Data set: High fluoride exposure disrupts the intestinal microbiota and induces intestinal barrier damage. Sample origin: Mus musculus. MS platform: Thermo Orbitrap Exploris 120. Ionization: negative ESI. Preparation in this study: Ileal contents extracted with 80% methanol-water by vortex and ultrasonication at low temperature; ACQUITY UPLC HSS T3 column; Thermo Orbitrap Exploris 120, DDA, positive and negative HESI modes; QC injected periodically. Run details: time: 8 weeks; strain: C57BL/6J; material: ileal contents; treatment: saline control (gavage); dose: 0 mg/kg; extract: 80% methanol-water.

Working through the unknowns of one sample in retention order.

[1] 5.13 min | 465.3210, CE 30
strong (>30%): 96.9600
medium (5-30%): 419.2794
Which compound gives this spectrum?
Ion formula probably C27H45O6-. This scan alone may not settle the call. The spectrum may be mixed.

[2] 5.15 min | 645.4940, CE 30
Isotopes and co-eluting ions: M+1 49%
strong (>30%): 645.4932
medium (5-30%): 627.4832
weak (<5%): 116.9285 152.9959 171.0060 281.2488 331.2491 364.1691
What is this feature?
Ion formula probably C36H69O9-. This scan alone may not settle the call.

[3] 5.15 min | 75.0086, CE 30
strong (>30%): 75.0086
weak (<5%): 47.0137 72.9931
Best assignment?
The ion is C2H3O3-. This scan alone may not settle the call.

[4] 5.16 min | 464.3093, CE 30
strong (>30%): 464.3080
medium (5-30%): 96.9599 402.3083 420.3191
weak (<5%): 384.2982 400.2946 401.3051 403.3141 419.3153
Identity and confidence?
The ion is C27H43O6-. What was isolated is the M+1 isotope of that ion.

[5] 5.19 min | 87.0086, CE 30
strong (>30%): 87.0086 [C3H3O3- precursor]
medium (5-30%): 43.0188 [C2H3O- (CO2 lost)]
weak (<5%): 41.0031 [C2HO- (CH2O2 lost)] 43.3952
What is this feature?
The ion is C3H3O3-.

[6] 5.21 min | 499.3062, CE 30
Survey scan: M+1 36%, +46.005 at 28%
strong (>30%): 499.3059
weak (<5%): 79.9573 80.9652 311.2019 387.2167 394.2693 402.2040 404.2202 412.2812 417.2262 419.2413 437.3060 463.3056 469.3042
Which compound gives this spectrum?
The ion is C30H43O6-. This scan alone may not settle the call.

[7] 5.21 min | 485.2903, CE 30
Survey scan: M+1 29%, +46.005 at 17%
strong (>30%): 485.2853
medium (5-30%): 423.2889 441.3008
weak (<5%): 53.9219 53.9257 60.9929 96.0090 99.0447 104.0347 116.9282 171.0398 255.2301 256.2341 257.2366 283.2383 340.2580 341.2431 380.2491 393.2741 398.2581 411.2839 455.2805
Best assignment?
Losses from the precursor: CH2O to 455.2805, CO2 to 441.3008.

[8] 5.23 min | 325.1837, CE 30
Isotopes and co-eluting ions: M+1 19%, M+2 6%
strong (>30%): 325.1835 [C18H29O3S- precursor]
weak (<5%): 80.9652 [HO3S-] 125.0969 [C8H13O-] 137.0972 [C9H13O-] 307.1910
Annotation?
Ion formula probably C18H29O3S-. This scan alone may not settle the call.
Candidates for C18H30O3S [M-H]-, with the chance of each: 0.18 2-dodecylbenzenesulfonic acid, CCCCCCCCCCCCc1ccccc1S(=O)(=O)O; 0.82 other

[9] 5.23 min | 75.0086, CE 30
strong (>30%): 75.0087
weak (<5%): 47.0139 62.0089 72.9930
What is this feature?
Likely formula C2H4O3 ([M-H]-, ion C2H3O3-).

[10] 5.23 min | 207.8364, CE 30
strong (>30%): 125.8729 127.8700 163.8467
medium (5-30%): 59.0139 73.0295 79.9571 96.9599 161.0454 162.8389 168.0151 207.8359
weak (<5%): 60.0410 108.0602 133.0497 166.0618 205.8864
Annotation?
Reads as inorganic or metal-containing ion. The spectrum may be mixed.

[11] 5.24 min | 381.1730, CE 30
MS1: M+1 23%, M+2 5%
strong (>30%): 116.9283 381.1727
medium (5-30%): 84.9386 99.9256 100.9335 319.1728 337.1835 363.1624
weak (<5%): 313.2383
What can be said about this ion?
Reads as chromium adduct ion (CrC18H33O5-).

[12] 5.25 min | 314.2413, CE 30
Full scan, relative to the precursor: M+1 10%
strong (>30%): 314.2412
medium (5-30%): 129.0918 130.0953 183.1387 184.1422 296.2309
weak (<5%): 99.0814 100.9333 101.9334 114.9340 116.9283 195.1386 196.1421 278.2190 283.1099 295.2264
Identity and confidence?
The ion is C18H33O4-. What was isolated is the M+1 isotope of that ion.

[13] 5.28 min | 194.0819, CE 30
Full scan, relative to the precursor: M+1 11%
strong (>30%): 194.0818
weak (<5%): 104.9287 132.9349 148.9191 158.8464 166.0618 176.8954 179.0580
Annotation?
Reads as inorganic or metal-containing ion.

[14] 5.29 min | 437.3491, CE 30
strong (>30%): 391.2841 [C22H37N3O3-•] 437.3486 [C24H45N4O3- precursor]
medium (5-30%): 131.0824 [C5H11N2O2-] 152.9957 173.1042 [C6H13N4O2-] 241.2171 [C15H29O2-] 312.2362 392.2878 395.3269 [C23H43N2O3- (CH2N2 lost)]
weak (<5%): 78.9590 112.9371 280.2635 351.3369 [C22H43N2O- (C2H2N2O2 lost)] 358.2413 420.3208
Identity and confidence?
A weak lead: FA 18:1 amide of arginine, C24H46N4O3, [M-H]-. The spectrum may be mixed.

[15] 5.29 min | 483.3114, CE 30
strong (>30%): 255.2324 [C16H31O2-] 483.3128 [C30H43O5- precursor]
medium (5-30%): 152.9956
weak (<5%): 100.9334 227.0323 256.2365 439.3195
What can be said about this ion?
Ion formula probably C30H43O5-. Another ion of the same compound would help confirm this. The spectrum may be mixed.

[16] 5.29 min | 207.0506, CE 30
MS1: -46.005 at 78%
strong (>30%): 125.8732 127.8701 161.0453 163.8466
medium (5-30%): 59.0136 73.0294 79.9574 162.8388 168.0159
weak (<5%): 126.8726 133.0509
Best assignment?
Ion formula probably C7H11O7-. Much of the strong signal is not assigned to this ion.

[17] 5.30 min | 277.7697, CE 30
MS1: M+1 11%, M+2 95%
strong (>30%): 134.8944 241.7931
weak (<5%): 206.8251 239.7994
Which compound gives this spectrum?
Reads as inorganic or metal-containing ion.

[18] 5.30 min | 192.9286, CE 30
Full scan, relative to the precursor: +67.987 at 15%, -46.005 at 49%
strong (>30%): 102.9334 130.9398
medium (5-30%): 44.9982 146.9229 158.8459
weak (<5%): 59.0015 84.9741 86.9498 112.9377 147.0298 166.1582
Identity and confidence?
Reads as inorganic or metal-containing ion.

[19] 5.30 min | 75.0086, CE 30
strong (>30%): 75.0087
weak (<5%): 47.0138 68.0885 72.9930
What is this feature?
The ion is C2H3O3-. Possibly formed in the source.

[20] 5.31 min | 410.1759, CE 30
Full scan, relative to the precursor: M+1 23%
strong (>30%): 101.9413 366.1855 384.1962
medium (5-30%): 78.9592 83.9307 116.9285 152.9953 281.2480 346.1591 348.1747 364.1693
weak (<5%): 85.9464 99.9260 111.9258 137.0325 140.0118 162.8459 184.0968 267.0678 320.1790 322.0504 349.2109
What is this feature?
Losses from the precursor: CO2 to 366.1855, CH2O2 to 364.1693, CH2O2 + H2O to 346.1591.

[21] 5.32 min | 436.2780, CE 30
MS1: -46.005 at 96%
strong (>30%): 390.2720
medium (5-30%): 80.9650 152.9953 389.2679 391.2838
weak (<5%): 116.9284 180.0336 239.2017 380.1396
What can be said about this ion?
The ion is C25H39O6-. What was isolated is the M+1 isotope of that ion.

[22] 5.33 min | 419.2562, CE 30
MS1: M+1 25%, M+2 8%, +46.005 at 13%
strong (>30%): 283.2637 [C18H35O2-]
medium (5-30%): 152.9956 [C3H6O5P-]
Best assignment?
[M-H]- of C21H41O6P; a weak lead is CPA(18:0/0:0), CCCCCCCCCCCCCCCCCC(=O)OCC1COP(=O)(O)O1 or something close to it. Likely class: Glycerophospholipids.
Candidates for C21H41O6P [M-H]-, with the chance of each: 0.59 CPA(18:0/0:0), CCCCCCCCCCCCCCCCCC(=O)OCC1COP(=O)(O)O1; 0.41 other
